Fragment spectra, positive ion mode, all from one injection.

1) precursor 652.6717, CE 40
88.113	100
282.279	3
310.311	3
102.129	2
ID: By mass alone: 88.113 C5H14N+. Formula candidates: C41H86N3O2+ (54% of fragment height). Retention time: 9.1 min.

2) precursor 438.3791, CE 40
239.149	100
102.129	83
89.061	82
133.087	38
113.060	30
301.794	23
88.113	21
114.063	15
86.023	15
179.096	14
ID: Best ion formula, uncertain: C23H52NO6+. Class: Organooxygen compounds. Retention time: 9.1 min.

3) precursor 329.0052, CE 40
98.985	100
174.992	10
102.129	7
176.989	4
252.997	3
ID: Best ion formula, uncertain: C9H19Cl3O4P+. What was isolated is the M+2 isotope of that ion. Retention time: 8.2 min.

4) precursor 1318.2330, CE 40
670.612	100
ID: Composition C84H162N2NaO6+; not identified further. Another ion of the same compound would help confirm this. Some main peaks are unassigned, so the spectrum may be mixed. Retention time: 7.8 min.

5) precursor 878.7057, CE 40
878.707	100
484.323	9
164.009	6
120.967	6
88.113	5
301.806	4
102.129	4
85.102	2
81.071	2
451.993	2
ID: Best ion formula, uncertain: C50H97NNaO9+. Another ion of the same compound would help confirm this. Retention time: 8.3 min.

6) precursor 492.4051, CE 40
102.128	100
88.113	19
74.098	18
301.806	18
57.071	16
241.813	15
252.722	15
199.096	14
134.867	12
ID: Best ion formula, uncertain: C30H54NO4+. A better scan would help confirm this. Retention time: 8.9 min.

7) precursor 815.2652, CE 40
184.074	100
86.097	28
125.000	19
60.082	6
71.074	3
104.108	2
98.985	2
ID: By mass alone: 86.097 C5H12N+, 60.082 C3H10N+. The spectrum may be mixed. Retention time: 7.6 min.

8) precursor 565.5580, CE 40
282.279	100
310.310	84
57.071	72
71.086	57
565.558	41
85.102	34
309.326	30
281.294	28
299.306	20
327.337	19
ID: By mass alone: 85.102 C6H13+, 71.086 C5H11+, 57.071 C4H9+. Retention time: 8.3 min.

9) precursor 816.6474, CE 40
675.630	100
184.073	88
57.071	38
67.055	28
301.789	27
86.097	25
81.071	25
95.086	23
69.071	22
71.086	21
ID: Composition C46H91NO8P+; not identified further. Class: Glycerophospholipids. Retention time: 8.2 min.

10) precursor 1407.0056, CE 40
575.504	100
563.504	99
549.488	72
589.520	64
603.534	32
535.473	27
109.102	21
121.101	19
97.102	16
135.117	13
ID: By mass alone: 135.117 C10H15+, 121.101 C9H13+, 109.102 C8H13+, 97.102 C7H13+. Retention time: 9.7 min.

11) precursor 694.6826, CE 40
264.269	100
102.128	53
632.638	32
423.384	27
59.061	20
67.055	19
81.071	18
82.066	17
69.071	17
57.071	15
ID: By mass alone: 102.128 C6H16N+, 82.066 C5H8N+, 81.071 C6H9+, 69.071 C5H9+, 67.055 C5H7+. Retention time: 8.5 min.

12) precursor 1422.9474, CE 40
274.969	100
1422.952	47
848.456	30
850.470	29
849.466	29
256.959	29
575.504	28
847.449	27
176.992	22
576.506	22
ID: Unassigned. Retention time: 9.2 min.

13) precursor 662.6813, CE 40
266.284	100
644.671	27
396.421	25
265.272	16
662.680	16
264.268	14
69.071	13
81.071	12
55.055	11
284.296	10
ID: Composition C44H88NO2+; not identified further. Retention time: 9.1 min.

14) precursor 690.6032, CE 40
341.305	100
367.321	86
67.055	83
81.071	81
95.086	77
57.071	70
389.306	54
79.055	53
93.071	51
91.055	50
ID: Composition C43H80NO5+; not identified further. Class: Glycerolipids. Retention time: 7.6 min.

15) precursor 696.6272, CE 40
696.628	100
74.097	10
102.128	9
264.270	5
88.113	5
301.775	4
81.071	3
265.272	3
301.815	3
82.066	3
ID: A weak lead: Cer 44:3;O2, C44H83NO3, [M+Na]+. Another ion of the same compound would help confirm this. Retention time: 7.8 min.

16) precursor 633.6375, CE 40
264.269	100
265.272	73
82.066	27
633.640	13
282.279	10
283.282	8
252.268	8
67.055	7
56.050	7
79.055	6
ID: Composition C42H82NO2+; not identified further. What was isolated is the M+1 isotope of that ion. Retention time: 8.4 min.

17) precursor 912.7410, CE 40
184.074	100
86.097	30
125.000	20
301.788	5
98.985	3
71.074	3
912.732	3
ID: Best ion formula, uncertain: C53H103NO8P+. Retention time: 8.5 min.

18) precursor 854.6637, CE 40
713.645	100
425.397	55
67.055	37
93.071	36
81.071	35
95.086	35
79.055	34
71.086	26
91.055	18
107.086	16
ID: Peaks explained: 93.071 C7H9+, 67.055 C5H7+. Composition C49H93NO8P+; not identified further. Class: Glycerophospholipids. Retention time: 8.3 min.

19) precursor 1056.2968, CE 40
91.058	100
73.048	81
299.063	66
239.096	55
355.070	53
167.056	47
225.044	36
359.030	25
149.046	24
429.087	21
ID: Reads as siloxane background ion. Retention time: 9.0 min.

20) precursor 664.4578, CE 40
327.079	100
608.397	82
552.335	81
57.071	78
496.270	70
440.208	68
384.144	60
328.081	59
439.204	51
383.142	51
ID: Composition C42H64O4P+; not identified further. What was isolated is the M+1 isotope of that ion. Retention time: 8.2 min.

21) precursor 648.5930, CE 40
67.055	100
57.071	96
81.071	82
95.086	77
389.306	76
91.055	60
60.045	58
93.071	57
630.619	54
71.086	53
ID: Fragments: 95.086 C7H11+, 81.071 C6H9+, 67.055 C5H7+, 57.071 C4H9+. Best ion formula, uncertain: C41H78NO4+. Retention time: 7.5 min.

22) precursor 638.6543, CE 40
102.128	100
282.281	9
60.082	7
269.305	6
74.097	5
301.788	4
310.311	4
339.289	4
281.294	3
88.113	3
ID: By mass alone: 102.128 C6H16N+. Formula candidates: C40H84N3O2+ (52% of fragment height). Retention time: 9.1 min.

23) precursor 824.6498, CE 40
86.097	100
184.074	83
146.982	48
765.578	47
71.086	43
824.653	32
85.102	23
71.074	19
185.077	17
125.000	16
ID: Likely formula C48H90NO7P ([M+H]+, ion C48H91NO7P+). Class: Glycerophospholipids. A better scan would help confirm this. Retention time: 7.4 min.

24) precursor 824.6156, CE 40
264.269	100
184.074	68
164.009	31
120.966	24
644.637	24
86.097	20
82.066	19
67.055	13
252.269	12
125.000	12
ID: Best ion formula, uncertain: C45H88NNaO8P+. Another ion of the same compound would help confirm this. The spectrum may be mixed. Retention time: 7.9 min.

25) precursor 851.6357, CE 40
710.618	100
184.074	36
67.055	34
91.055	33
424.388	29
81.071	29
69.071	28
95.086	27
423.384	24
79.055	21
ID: Composition C49H89NO8P+; not identified further. Class: Glycerophospholipids. What was isolated is the M+1 isotope of that ion. Retention time: 7.2 min.

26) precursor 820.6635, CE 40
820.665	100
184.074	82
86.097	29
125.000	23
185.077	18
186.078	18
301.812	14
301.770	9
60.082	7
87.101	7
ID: By mass alone: 86.097 C5H12N+. Retention time: 7.5 min.

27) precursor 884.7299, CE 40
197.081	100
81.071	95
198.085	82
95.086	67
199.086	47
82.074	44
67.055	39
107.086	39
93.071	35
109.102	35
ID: By mass alone: 107.086 C8H11+, 95.086 C7H11+, 93.071 C7H9+, 81.071 C6H9+, 67.055 C5H7+. Retention time: 9.5 min.

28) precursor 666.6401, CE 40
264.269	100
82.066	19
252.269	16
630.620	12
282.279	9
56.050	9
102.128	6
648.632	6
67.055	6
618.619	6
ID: Fragments: 648.632 C42H82NO3+, 102.128 C6H16N+, 82.066 C5H8N+, 56.050 C3H6N+. Composition C42H84NO4+; not identified further. Retention time: 8.2 min.

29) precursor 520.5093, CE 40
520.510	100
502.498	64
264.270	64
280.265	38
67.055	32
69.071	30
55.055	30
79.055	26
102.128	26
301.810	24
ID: Composition C34H66NO2+; not identified further. Retention time: 8.1 min.

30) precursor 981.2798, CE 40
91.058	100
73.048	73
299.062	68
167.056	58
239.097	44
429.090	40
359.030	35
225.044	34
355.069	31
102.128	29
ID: Reads as siloxane background ion. Retention time: 8.6 min.

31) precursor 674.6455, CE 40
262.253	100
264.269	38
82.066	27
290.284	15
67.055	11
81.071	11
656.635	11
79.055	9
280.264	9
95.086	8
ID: Composition C44H84NO3+; not identified further. Retention time: 7.9 min.

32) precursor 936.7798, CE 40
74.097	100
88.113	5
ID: By mass alone: 88.113 C5H14N+, 74.097 C4H12N+. Retention time: 9.5 min.

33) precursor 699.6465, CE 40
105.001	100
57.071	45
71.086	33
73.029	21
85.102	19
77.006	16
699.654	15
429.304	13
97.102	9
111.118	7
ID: By mass alone: 111.118 C8H15+, 97.102 C7H13+, 85.102 C6H13+, 73.029 C3H5O2+, 71.086 C5H11+. The spectrum may be mixed. Retention time: 8.5 min.

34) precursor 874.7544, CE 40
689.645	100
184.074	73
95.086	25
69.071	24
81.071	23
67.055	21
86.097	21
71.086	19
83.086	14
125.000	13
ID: By mass alone: 95.086 C7H11+, 86.097 C5H12N+, 81.071 C6H9+, 69.071 C5H9+, 67.055 C5H7+. The spectrum may be mixed. Retention time: 7.5 min.

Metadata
Sample origin: Homo sapiens
Instrument: Thermo Q Exactive HF hybrid Orbitrap
Study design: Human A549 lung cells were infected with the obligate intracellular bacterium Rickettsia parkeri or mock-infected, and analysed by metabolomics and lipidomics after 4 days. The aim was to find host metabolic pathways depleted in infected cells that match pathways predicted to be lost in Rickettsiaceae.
This injection: material: A549 cells; strain: A549; time: 4 days; treatment: mock infection (DMEM only)
Study: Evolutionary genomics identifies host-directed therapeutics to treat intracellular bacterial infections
